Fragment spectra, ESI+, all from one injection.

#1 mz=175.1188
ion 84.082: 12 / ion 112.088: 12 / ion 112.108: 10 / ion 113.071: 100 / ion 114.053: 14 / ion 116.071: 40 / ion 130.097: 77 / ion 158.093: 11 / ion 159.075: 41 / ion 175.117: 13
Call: Likely Arginine, NC(N)=NCCCC(N)C(=O)O (C6H14N4O2, [M+H]+). Likely class: Carboxylic acids and derivatives. This scan alone may not settle the call. It comes off at 0.4 min.
Fragment ions: 84.082 = C5H10N+ loss of CH5N3O2; 113.071 = C5H9N2O+ loss of CH6N2O; 116.071 = C5H10NO2+ from *CCCC(N)C(=O)O; 130.097 = C5H12N3O+ loss of CH3NO; 175.117 = C6H15N4O2+ precursor
Possible structures for C6H14N4O2 [M+H]+ (probability): Arginine, NC(N)=NCCCC(N)C(=O)O (82%); something else (18%)

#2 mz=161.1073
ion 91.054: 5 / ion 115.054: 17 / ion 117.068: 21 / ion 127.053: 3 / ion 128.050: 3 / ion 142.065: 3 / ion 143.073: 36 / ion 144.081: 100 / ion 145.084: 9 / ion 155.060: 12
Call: Likely Tryptamine, NCCc1c[nH]c2ccccc12 (C10H12N2, [M+H]+). Likely class: Indoles and derivatives. It comes off at 2.3 min.
Fragment ions: 91.054 = C7H7+ loss of C3H6N2; 115.054 = C9H7+ loss of CH6N2; 143.073 = C10H9N+•; 144.081 = C10H10N+ loss of NH3
Possible structures for C10H12N2 [M+H]+ (probability): Tryptamine, NCCc1c[nH]c2ccccc12 (83%); something else (17%)

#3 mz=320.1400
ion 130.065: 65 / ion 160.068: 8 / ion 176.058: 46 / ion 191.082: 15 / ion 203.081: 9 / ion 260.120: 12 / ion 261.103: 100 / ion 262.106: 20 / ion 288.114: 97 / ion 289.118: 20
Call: Likely formula C19H17N3O2 ([M+H]+, ion C19H18N3O2+). It comes off at 4.0 min.
Fragment ions: 130.065 = C9H8N+; 176.058 = C9H8N2O2+•; 203.081 = C11H11N2O2+; 261.103 = C17H13N2O+ loss of C2H5NO

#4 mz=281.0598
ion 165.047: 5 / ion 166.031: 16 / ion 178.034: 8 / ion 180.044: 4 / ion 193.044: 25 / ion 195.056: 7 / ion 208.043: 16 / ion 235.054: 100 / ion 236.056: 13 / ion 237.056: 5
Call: Neutral losses: CH2O2 to 235.054. Ranked ion formulas (unconfirmed): C12H13N2O4S+, score 0.56. Top candidate: [M+H]+ of C12H12N2O4S. Assuming C12H13N2O4S+: fragments: 235.054 C11H11N2O2S+, 166.031 C8H8NOS+, 165.047 C8H9N2S+. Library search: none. It comes off at 2.9 min.

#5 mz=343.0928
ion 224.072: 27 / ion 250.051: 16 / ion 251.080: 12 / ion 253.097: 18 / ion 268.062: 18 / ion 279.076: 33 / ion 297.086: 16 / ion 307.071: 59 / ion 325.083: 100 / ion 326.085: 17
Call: Likely formula C17H14N2O6 ([M+H]+, ion C17H15N2O6+). It comes off at 3.0 min.

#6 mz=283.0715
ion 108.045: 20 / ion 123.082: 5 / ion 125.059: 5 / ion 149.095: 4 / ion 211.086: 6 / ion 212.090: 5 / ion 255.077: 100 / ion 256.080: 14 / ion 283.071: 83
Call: Likely formula C15H10N2O4 ([M+H]+, ion C15H11N2O4+). It comes off at 4.2 min.
Fragment ions: 108.045 = C6H6NO+; 211.086 = C13H11N2O+ loss of C2O3; 255.077 = C14H11N2O3+ loss of CO; 283.071 = C15H11N2O4+ precursor

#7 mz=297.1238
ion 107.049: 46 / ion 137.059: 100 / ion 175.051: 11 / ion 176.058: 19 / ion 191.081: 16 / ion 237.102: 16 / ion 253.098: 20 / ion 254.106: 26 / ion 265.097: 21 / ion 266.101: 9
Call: Tentative composition C17H17N2O3+. It comes off at 3.3 min.
Fragment ions: 107.049 = C7H7O+; 137.059 = C8H9O2+; 176.058 = C9H8N2O2+•; 191.081 = C10H11N2O2+; 237.102 = C15H13N2O+ loss of C2H4O2; 253.098 = C15H13N2O2+ loss of C2H4O; 265.097 = C16H13N2O2+ loss of CH4O

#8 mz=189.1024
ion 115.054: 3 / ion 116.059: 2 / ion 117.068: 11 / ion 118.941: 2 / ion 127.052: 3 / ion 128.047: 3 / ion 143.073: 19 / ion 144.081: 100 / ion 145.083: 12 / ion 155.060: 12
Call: Tentatively N-[2-(1H-indol-3-yl)ethyl]formamide, O=CNCCc1c[nH]c2ccccc12 (C11H12N2O, [M+H]+). It comes off at 4.1 min.
Fragment ions: 143.073 = C10H9N+•; 144.081 = C10H10N+ loss of CH3NO; 155.060 = C10H7N2+ loss of CH6O
Possible structures for C11H12N2O [M+H]+ (probability): N-[2-(1H-indol-3-yl)ethyl]formamide, O=CNCCc1c[nH]c2ccccc12 (55%); N-[1-(1H-indol-3-yl)ethyl]formamide, CC(NC=O)c1c[nH]c2ccccc12 (6%); something else (39%)

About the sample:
Instrument: maXis
Material: synthetic N-acyl amide mixture from C16:0 fatty acid
Method: LC-MS/MS positive mode, maXis Q-ToF
Run type: standard
Study: Synthetic mixtures of acyl amides
